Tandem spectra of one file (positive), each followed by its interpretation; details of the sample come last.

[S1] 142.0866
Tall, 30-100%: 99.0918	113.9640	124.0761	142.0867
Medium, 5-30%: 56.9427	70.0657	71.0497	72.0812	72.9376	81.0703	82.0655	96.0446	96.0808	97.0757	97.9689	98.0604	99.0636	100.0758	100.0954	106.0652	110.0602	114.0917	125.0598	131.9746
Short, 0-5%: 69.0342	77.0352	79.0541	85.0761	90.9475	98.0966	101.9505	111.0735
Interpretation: Ion C7H12NO2+, likely [M+H]+ of C7H11NO2; structure open. (p = 0.87). It comes off at 35 s.
Peak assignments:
- m/z 70.0657 C4H8N+ (loss of C3H4O2)
- m/z 71.0497 C4H7O+ (loss of C3H5NO)
- m/z 72.0812 C4H10N+ (loss of C3H2O2)
- m/z 79.0541 C6H7+ (loss of CH5NO2)
- m/z 81.0703 C6H9+ (loss of CH3NO2)
- m/z 82.0655 C5H8N+ (loss of C2H4O2)
- m/z 96.0446 C5H6NO+ (loss of C2H6O)
- m/z 96.0808 C6H10N+ (loss of CH2O2)
- m/z 98.0604 C5H8NO+ (loss of C2H4O)
- m/z 98.0966 C6H12N+ (loss of CO2)
- m/z 100.0758 C5H10NO+ (loss of C2H2O)
- m/z 106.0652 C7H8N+ (loss of 2 H2O)
- m/z 110.0602 C6H8NO+ (loss of CH4O)
- m/z 114.0917 C6H12NO+ (loss of CO)
- m/z 124.0761 C7H10NO+ (loss of H2O)
- m/z 125.0598 C7H9O2+ (loss of NH3)
- m/z 142.0867 C7H12NO2+ (precursor)

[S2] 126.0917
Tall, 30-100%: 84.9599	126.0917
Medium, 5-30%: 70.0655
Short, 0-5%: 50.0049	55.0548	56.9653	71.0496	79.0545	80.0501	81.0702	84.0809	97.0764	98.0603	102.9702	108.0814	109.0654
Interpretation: Composition C7H12NO+; not identified further. This scan alone may not settle the call. It comes off at 39 s.

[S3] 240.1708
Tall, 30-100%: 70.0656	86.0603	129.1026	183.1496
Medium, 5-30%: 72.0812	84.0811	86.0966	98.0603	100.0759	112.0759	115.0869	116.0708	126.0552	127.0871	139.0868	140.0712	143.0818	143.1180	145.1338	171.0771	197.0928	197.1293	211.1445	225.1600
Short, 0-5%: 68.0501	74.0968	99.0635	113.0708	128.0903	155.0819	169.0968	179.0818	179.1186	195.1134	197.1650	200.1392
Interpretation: Ion formula probably C12H22N3O2+. (p = 0.51). It comes off at 37 s.
Peak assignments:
- m/z 70.0656 C4H8N+
- m/z 72.0812 C4H10N+
- m/z 84.0811 C5H10N+
- m/z 86.0603 C4H8NO+
- m/z 86.0966 C5H12N+
- m/z 98.0603 C5H8NO+
- m/z 100.0759 C5H10NO+
- m/z 112.0759 C6H10NO+
- m/z 115.0869 C5H11N2O+
- m/z 116.0708 C5H10NO2+
- m/z 126.0552 C6H8NO2+
- m/z 127.0871 C6H11N2O+
- m/z 129.1026 C6H13N2O+
- m/z 139.0868 C7H11N2O+
- m/z 140.0712 C7H10NO2+
- m/z 143.0818 C6H11N2O2+ (loss of C6H11N)
- m/z 143.1180 C7H15N2O+ (loss of C5H7NO)
- m/z 145.1338 C7H17N2O+ (loss of C5H5NO)
- m/z 169.0968 C8H13N2O2+ (loss of C4H9N)
- m/z 183.1496 C10H19N2O+ (loss of C2H3NO)
- m/z 195.1134 C10H15N2O2+ (loss of C2H7N)
- m/z 197.1293 C10H17N2O2+ (loss of C2H5N)
- m/z 211.1445 C11H19N2O2+ (loss of CH3N)

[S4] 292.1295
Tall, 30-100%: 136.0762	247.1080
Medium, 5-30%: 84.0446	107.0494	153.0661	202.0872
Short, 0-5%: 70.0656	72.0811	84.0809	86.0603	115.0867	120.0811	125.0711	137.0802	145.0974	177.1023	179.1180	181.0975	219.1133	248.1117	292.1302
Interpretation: Ion formula probably C14H18N3O4+. Likely class: Carboxylic acids and derivatives. (p = 0.76). It comes off at 40 s.
Peak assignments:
- m/z 84.0446 C4H6NO+
- m/z 107.0494 C7H7O+
- m/z 136.0762 C8H10NO+
- m/z 153.0661 C7H9N2O2+
- m/z 202.0872 C12H12NO2+ (loss of C2H6N2O2)
- m/z 247.1080 C13H15N2O3+ (loss of CH3NO)
- m/z 292.1302 C14H18N3O4+ (precursor)

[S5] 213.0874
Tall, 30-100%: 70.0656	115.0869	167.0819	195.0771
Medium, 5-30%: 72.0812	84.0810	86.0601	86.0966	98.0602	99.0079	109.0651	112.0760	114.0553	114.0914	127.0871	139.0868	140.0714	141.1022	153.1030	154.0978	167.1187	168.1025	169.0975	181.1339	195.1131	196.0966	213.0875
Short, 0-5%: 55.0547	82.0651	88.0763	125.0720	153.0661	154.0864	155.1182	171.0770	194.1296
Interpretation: Tentatively 4-oxo-4-[(2-oxopiperidin-3-yl)amino]but-2-enoic acid, O=C(O)C=CC(=O)NC1CCCNC1=O or a related isomer (C9H12N2O4, [M+H]+). Likely class: Carboxylic acids and derivatives. (p = 0.51). It comes off at 39 s.
Peak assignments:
- m/z 55.0547 C4H7+
- m/z 70.0656 C4H8N+
- m/z 72.0812 C4H10N+
- m/z 82.0651 C5H8N+
- m/z 84.0810 C5H10N+
- m/z 86.0601 C4H8NO+
- m/z 88.0763 C4H10NO+
- m/z 98.0602 C5H8NO+
- m/z 99.0079 C4H3O3+
- m/z 109.0651 C7H9O+
- m/z 112.0760 C6H10NO+
- m/z 114.0553 C5H8NO2+ (loss of C4H5NO2)
- m/z 114.0914 C6H12NO+ (loss of C3HNO3)
- m/z 115.0869 C5H11N2O+ (loss of C4H2O3)
- m/z 125.0720 C6H9N2O+ (loss of C3H4O3)
- m/z 127.0871 C6H11N2O+ (loss of C3H2O3)
- m/z 139.0868 C7H11N2O+ (loss of C2H2O3)
- m/z 140.0714 C7H10NO2+ (loss of C2H3NO2)
- m/z 141.1022 C7H13N2O+ (loss of C2O3)
- m/z 153.0661 C7H9N2O2+ (loss of C2H4O2)
- m/z 154.0864 C8H12NO2+ (loss of CHNO2)
- m/z 167.0819 C8H11N2O2+ (loss of CH2O2)
- m/z 169.0975 C8H13N2O2+ (loss of CO2)
- m/z 171.0770 C7H11N2O3+ (loss of C2H2O)
- m/z 195.0771 C9H11N2O3+ (loss of H2O)
- m/z 213.0875 C9H13N2O4+ (precursor)
Structure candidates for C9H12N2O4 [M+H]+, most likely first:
- 4-oxo-4-[(2-oxopiperidin-3-yl)amino]but-2-enoic acid, O=C(O)C=CC(=O)NC1CCCNC1=O, p=20%
- other, p=80%

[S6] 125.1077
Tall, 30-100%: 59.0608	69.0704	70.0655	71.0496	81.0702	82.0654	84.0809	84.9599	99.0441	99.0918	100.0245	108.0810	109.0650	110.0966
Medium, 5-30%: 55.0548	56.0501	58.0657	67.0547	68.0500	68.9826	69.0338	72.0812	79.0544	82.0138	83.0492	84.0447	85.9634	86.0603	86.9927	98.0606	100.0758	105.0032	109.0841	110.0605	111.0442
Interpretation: Ion formula probably C7H13N2+. This scan alone may not settle the call. (p = 0.90). It comes off at 39 s.
Peak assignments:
- m/z 55.0548 C4H7+ (loss of C3H6N2)
- m/z 56.0501 C3H6N+ (loss of C4H7N)
- m/z 58.0657 C3H8N+ (loss of C4H5N)
- m/z 59.0608 C2H7N2+ (loss of C5H6)
- m/z 67.0547 C5H7+ (loss of C2H6N2)
- m/z 68.0500 C4H6N+ (loss of C3H7N)
- m/z 69.0704 C5H9+ (loss of C2H4N2)
- m/z 70.0655 C4H8N+ (loss of C3H5N)
- m/z 72.0812 C4H10N+ (loss of C3H3N)
- m/z 79.0544 C6H7+ (loss of CH6N2)
- m/z 81.0702 C6H9+ (loss of CH4N2)
- m/z 82.0654 C5H8N+ (loss of C2H5N)
- m/z 84.0809 C5H10N+ (loss of C2H3N)
- m/z 99.0918 C5H11N2+ (loss of C2H2)
- m/z 108.0810 C7H10N+ (loss of NH3)

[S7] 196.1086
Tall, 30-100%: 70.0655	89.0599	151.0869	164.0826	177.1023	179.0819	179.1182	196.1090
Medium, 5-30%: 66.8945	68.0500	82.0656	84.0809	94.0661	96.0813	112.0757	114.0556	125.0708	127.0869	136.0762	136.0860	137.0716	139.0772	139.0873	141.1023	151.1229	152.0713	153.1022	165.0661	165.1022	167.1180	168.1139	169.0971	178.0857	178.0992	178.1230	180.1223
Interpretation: Ion formula probably C9H14N3O2+. This scan alone may not settle the call. (p = 0.87). It comes off at 36 s.
Peak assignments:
- m/z 68.0500 C4H6N+
- m/z 70.0655 C4H8N+
- m/z 82.0656 C5H8N+
- m/z 84.0809 C5H10N+
- m/z 94.0661 C6H8N+
- m/z 96.0813 C6H10N+
- m/z 112.0757 C6H10NO+ (loss of C3H4N2O)
- m/z 114.0556 C5H8NO2+ (loss of C4H6N2)
- m/z 125.0708 C6H9N2O+ (loss of C3H5NO)
- m/z 127.0869 C6H11N2O+ (loss of C3H3NO)
- m/z 136.0762 C8H10NO+ (loss of CH4N2O)
- m/z 137.0716 C7H9N2O+ (loss of C2H5NO)
- m/z 139.0873 C7H11N2O+ (loss of C2H3NO)
- m/z 141.1023 C7H13N2O+ (loss of C2HNO)
- m/z 151.0869 C8H11N2O+ (loss of CH3NO)
- m/z 152.0713 C8H10NO2+ (loss of CH4N2)
- m/z 153.1022 C8H13N2O+ (loss of HNCO)
- m/z 164.0826 C8H10N3O+ (loss of CH4O)
- m/z 165.0661 C8H9N2O2+ (loss of CH5N)
- m/z 168.1139 C8H14N3O+ (loss of CO)
- m/z 169.0971 C8H13N2O2+ (loss of HCN)
- m/z 179.0819 C9H11N2O2+ (loss of NH3)
- m/z 196.1090 C9H14N3O2+ (precursor)

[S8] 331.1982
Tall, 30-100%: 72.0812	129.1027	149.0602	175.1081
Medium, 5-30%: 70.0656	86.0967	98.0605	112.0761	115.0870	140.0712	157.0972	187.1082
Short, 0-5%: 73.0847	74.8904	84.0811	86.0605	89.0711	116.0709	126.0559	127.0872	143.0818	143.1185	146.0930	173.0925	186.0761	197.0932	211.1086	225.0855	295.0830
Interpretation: Ion formula probably C14H27N4O5+. (p = 0.55). It comes off at 39 s.
Peak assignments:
- m/z 70.0656 C4H8N+
- m/z 72.0812 C4H10N+
- m/z 86.0967 C5H12N+
- m/z 98.0605 C5H8NO+
- m/z 112.0761 C6H10NO+
- m/z 115.0870 C5H11N2O+
- m/z 116.0709 C5H10NO2+
- m/z 129.1027 C6H13N2O+
- m/z 140.0712 C7H10NO2+
- m/z 143.0818 C6H11N2O2+
- m/z 149.0602 C9H9O2+
- m/z 157.0972 C7H13N2O2+
- m/z 175.1081 C7H15N2O3+
- m/z 187.1082 C8H15N2O3+

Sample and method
Species: Homo sapiens
MS platform: Q Exactive
Treatment: hydrogen peroxide bleaching
Material: tooth crown (enamel and dentin)
Method: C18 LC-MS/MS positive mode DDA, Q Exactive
Project: phase 3 300 human teeth samples
Tags: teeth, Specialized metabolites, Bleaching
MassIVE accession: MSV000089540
